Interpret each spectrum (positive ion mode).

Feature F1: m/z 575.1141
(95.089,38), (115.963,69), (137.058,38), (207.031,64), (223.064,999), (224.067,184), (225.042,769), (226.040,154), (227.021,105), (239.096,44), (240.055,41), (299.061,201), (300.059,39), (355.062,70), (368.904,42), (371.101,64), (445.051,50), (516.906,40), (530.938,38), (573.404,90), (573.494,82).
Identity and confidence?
Likely siloxane background ion. (p = 0.95). RT 10.7 min.

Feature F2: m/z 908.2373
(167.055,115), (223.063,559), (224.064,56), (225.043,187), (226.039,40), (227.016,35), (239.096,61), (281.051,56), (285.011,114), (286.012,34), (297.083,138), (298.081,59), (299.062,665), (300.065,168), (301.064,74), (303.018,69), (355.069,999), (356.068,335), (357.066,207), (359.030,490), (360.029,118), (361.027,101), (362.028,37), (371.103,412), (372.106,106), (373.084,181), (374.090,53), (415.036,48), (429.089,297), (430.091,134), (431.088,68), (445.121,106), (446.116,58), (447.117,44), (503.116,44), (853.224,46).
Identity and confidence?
Likely siloxane background ion. (p = 0.95). RT 10.4 min.

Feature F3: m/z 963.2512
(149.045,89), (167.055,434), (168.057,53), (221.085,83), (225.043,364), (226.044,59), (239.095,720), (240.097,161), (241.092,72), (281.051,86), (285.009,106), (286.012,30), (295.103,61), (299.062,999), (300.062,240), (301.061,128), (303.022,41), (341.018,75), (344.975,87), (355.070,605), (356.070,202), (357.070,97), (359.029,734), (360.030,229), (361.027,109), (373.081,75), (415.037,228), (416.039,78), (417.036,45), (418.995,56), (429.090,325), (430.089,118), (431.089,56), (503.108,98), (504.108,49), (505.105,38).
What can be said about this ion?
Likely siloxane background ion. (p = 0.95). RT 10.1 min.

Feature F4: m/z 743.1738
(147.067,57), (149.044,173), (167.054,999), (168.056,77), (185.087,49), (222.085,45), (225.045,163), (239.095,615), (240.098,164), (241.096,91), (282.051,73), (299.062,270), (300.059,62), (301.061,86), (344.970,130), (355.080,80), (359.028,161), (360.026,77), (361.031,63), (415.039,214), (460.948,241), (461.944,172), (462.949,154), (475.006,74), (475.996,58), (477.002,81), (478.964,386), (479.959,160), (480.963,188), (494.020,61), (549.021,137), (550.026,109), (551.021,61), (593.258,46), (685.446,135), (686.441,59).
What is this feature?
Likely siloxane background ion. (p = 0.95). RT 9.8 min.

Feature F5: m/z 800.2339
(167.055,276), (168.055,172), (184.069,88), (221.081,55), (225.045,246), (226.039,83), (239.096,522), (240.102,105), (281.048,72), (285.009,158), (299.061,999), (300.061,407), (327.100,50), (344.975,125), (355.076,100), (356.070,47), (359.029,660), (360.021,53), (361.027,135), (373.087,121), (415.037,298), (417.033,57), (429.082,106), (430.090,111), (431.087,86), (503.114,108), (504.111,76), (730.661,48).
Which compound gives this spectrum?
Likely siloxane background ion. (p = 0.95). RT 11.0 min.

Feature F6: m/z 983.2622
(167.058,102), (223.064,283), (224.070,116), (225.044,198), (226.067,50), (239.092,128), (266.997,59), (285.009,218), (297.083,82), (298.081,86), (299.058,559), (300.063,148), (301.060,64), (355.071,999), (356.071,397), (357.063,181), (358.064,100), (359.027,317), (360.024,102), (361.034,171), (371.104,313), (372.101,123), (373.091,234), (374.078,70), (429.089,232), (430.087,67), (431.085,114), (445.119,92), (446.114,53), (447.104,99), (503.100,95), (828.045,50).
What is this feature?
Likely siloxane background ion. (p = 0.95). RT 11.2 min.

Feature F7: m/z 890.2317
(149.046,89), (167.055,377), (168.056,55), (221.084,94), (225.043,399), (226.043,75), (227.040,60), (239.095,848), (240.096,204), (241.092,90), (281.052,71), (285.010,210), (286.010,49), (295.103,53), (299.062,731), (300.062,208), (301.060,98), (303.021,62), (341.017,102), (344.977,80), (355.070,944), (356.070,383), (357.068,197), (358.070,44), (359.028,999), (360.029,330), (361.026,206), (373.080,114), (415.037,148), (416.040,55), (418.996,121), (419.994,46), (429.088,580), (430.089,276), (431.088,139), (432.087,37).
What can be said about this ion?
Likely siloxane background ion. (p = 0.95). RT 9.6 min.

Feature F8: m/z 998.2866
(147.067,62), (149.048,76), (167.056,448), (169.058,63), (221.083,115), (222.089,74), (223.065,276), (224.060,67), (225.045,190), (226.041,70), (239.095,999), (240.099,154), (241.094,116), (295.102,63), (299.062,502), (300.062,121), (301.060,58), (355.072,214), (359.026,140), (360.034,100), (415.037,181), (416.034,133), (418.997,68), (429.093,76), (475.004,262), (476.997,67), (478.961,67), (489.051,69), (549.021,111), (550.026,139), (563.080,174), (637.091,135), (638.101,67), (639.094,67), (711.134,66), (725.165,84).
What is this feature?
Likely siloxane background ion. (p = 0.95). RT 10.8 min.

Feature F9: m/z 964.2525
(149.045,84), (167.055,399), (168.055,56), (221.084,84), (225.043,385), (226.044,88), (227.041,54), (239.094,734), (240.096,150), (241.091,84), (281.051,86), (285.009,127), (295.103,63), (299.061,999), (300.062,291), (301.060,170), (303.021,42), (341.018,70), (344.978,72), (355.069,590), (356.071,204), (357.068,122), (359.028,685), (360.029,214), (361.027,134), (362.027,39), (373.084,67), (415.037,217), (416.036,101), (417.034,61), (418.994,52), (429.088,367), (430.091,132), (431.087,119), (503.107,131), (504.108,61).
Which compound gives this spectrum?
Likely siloxane background ion. (p = 0.95). RT 10.1 min.

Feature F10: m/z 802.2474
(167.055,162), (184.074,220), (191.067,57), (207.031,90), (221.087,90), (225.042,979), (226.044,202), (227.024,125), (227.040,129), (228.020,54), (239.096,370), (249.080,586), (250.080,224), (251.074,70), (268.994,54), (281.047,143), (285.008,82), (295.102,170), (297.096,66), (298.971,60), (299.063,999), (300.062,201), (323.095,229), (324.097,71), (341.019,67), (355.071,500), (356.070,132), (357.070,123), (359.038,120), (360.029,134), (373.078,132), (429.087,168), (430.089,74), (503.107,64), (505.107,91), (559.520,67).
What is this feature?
Likely siloxane background ion. (p = 0.95). RT 9.9 min.

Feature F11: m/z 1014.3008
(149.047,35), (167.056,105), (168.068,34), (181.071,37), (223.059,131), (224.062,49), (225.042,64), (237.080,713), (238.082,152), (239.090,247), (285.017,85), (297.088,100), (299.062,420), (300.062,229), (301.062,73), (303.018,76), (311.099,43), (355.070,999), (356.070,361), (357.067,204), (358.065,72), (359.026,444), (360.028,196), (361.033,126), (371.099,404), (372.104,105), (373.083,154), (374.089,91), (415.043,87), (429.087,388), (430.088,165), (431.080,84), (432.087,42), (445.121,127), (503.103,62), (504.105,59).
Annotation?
Likely siloxane background ion. (p = 0.95). RT 11.2 min.

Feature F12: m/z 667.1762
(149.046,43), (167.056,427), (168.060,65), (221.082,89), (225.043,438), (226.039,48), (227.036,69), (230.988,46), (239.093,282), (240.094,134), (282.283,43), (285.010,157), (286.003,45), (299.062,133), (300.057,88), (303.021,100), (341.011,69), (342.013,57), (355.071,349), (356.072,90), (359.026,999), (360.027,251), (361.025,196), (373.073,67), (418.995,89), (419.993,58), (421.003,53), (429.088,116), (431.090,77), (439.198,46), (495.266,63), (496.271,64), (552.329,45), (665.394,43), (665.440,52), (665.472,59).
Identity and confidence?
Likely siloxane background ion. (p = 0.95). RT 10.2 min.

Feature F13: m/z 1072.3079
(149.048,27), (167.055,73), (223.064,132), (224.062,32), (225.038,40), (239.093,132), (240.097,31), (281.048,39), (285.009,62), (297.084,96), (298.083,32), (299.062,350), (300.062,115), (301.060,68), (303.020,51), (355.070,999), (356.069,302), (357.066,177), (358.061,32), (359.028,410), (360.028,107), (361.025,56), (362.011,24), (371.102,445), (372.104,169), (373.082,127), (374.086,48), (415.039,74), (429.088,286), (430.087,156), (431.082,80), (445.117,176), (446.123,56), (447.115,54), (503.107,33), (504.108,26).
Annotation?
Likely siloxane background ion. (p = 0.95). RT 10.7 min.

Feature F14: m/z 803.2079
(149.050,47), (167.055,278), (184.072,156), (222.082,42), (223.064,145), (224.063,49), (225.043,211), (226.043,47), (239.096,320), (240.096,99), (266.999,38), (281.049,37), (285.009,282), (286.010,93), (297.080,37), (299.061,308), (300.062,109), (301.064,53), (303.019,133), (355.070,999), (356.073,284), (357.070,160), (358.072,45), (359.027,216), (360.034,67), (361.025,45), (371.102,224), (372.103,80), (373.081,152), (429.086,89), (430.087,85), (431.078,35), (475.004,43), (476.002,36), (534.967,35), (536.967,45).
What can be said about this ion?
Likely siloxane background ion. (p = 0.95). RT 9.5 min.

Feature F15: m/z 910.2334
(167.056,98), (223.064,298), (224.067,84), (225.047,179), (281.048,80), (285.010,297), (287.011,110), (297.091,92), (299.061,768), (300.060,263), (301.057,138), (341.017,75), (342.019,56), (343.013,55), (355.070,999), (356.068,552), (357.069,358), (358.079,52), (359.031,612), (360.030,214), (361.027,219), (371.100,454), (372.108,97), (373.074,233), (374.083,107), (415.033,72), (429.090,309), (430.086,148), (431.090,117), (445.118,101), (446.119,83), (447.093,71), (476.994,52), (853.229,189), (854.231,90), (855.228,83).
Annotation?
Likely siloxane background ion. (p = 0.95). RT 10.4 min.

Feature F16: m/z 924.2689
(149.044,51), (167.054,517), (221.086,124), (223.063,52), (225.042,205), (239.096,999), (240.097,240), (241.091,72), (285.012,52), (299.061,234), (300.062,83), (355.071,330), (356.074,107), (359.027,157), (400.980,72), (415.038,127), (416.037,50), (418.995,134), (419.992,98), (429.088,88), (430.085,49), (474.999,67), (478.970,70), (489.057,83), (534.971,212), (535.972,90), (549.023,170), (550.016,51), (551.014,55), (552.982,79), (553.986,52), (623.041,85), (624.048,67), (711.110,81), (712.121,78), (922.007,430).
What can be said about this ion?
Likely siloxane background ion. (p = 0.95). RT 10.2 min.

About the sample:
Mass spectrometer: maXis
Sample: run type: blank; method: positive ESI, C18, maXis qTOF
Title: BileAcid - AnimalExtracts 88 positive
Tags: bile acid, animal extract
Accession: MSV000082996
